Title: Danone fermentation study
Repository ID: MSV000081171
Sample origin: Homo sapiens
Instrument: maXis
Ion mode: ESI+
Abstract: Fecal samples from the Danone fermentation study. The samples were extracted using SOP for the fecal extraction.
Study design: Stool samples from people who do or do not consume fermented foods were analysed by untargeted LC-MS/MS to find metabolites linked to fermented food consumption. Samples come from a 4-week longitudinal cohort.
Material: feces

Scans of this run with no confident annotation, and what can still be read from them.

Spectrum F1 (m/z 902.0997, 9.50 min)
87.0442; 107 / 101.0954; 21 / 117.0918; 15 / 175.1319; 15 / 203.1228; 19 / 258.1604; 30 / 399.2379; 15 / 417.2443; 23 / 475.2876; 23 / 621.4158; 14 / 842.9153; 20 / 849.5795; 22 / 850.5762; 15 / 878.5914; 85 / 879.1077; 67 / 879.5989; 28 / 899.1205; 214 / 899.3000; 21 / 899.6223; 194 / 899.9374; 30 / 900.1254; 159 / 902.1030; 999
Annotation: Low-mass fragments fit 117.0918 C6H13O2+, 87.0442 C4H7O2+.

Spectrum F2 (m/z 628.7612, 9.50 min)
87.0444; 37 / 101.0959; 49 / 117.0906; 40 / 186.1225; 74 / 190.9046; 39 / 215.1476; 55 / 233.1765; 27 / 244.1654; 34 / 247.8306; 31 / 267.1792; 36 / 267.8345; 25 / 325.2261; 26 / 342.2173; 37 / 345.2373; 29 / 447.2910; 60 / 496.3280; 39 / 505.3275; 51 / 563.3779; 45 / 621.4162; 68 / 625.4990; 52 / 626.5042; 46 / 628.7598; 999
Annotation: Reads as inorganic or metal-containing ion. This scan alone may not settle the call.

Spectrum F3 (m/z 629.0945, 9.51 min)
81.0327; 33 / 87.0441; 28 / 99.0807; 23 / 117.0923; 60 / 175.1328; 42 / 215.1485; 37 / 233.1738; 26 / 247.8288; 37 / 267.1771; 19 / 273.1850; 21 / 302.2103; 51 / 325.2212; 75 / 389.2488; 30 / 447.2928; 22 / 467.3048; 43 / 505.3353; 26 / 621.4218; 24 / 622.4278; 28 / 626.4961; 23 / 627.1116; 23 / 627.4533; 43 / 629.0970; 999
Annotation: Low-mass fragments fit 99.0807 C6H11O+, 87.0441 C4H7O2+.

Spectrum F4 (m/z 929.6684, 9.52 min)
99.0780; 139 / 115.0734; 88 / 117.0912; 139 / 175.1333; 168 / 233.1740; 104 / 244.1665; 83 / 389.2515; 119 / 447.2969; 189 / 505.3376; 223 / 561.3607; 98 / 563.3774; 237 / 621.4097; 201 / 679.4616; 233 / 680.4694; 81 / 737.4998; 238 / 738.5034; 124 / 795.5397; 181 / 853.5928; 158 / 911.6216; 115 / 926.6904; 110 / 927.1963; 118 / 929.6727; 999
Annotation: Low-mass fragments fit 117.0912 C6H13O2+.

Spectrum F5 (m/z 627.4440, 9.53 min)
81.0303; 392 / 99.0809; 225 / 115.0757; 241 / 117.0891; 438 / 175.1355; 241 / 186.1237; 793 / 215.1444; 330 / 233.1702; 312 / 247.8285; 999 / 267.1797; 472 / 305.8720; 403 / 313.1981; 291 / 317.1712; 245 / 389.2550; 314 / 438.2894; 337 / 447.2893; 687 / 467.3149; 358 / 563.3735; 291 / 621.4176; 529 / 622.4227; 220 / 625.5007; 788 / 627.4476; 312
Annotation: Low-mass fragments fit 115.0757 C6H11O2+, 99.0809 C6H11O+.

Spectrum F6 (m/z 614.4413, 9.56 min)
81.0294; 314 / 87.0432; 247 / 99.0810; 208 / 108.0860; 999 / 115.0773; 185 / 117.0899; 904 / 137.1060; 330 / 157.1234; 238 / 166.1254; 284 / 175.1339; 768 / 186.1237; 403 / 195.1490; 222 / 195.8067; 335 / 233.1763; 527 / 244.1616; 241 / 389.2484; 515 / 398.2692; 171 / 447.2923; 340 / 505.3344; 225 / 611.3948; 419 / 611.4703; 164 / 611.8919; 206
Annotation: Low-mass fragments fit 99.0810 C6H11O+, 87.0432 C4H7O2+.

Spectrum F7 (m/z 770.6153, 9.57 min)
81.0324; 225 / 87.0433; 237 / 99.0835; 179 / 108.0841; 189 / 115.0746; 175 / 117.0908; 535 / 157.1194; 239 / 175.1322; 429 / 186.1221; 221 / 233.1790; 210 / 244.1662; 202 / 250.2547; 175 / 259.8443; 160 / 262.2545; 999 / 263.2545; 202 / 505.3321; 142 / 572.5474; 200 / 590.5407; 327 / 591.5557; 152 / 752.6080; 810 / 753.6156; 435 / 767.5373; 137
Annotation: C44H84NO9+; most likely C44H83NO9 as [M+H]+. No structure assigned.

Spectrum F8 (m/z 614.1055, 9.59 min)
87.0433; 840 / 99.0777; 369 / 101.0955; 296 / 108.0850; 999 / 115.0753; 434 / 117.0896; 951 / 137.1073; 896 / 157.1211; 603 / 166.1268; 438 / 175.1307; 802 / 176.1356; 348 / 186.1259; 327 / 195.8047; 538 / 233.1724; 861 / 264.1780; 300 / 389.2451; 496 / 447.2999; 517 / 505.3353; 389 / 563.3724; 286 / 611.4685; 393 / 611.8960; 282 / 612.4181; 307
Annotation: Low-mass fragments fit 137.1073 C8H13N2+, 87.0433 C4H7O2+.

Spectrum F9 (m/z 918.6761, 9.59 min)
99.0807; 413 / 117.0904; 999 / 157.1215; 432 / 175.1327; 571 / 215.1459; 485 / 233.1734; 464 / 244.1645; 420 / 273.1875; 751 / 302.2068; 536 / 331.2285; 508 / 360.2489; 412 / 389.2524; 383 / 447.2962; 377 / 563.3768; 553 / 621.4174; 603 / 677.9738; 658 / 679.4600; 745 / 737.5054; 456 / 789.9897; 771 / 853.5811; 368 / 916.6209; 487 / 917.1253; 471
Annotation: Low-mass fragments fit 99.0807 C6H11O+.

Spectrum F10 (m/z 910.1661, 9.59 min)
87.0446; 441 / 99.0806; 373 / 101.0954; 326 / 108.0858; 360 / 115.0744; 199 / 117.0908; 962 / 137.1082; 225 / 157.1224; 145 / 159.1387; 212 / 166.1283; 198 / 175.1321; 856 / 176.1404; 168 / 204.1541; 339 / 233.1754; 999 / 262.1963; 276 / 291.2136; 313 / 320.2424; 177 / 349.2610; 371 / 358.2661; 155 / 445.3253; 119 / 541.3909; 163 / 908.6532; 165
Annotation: Low-mass fragments fit 159.1387 C9H19O2+, 157.1224 C9H17O2+, 137.1082 C8H13N2+, 99.0806 C6H11O+, 87.0446 C4H7O2+.

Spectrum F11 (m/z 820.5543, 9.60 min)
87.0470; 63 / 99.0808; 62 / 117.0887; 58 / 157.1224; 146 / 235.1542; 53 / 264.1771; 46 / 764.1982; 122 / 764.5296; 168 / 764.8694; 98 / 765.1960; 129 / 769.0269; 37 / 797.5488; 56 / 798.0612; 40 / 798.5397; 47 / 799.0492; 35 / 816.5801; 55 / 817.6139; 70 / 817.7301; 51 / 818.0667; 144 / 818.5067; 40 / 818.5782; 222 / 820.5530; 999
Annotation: Low-mass fragments fit 157.1224 C9H17O2+, 99.0808 C6H11O+.

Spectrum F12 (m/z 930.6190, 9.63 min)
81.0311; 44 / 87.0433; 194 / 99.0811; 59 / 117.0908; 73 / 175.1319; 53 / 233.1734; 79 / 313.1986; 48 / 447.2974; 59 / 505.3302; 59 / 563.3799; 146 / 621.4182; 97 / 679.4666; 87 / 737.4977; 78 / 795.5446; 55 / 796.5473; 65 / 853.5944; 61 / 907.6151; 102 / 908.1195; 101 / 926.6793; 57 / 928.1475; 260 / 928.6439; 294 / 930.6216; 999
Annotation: Low-mass fragments fit 99.0811 C6H11O+, 87.0433 C4H7O2+.

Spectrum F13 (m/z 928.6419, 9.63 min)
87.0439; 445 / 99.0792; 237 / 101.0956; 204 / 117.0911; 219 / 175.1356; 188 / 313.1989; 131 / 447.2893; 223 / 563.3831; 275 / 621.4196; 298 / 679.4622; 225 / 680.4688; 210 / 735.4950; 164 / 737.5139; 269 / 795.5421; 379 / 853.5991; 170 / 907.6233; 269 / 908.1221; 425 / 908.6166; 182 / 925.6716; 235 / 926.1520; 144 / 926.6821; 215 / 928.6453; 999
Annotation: Low-mass fragments fit 117.0911 C6H13O2+, 87.0439 C4H7O2+.

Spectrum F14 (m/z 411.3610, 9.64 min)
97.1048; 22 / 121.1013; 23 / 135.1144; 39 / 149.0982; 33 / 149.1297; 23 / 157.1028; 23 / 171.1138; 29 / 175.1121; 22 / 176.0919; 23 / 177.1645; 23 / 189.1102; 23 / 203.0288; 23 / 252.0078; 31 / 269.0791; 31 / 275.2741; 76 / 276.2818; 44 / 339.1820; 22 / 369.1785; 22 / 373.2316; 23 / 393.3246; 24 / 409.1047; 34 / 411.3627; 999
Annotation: Ion formula C29H47O+; adduct and structure open. This scan alone may not settle the call.

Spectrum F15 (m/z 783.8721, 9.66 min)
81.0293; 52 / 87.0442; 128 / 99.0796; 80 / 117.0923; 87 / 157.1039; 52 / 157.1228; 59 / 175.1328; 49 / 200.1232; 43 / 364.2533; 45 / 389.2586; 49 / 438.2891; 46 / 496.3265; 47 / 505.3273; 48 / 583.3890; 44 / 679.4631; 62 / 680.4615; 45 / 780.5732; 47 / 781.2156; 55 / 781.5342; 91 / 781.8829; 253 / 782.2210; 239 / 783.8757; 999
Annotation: Low-mass fragments fit 157.1228 C9H17O2+, 87.0442 C4H7O2+.
